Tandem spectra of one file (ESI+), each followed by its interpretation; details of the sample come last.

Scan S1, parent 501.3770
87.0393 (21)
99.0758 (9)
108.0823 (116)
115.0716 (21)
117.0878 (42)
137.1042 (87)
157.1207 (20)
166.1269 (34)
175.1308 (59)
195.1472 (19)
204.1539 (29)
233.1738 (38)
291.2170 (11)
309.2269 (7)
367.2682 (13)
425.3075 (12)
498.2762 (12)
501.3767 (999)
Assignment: Tentative composition C26H54NaO7+. This ion alone may not settle the call. RT 303 s.

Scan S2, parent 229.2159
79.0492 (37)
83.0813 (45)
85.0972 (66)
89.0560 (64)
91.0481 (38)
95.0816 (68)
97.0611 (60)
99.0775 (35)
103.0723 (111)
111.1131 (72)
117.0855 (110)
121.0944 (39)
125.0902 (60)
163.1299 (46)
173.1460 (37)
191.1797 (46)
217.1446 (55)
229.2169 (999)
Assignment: Tentative composition C14H29O2+. RT 305 s.

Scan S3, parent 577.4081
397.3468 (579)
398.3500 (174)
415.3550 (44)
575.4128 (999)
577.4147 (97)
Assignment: Tentative composition C34H57O7+. This scan alone may not settle the call. Much of the strong signal is not assigned to this ion. RT 306 s.

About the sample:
Organism or sample type: Homo sapiens
Acquired on: maXis
This injection: material: skin; clinical group: healthy
Project: DrugMetabolism
Repository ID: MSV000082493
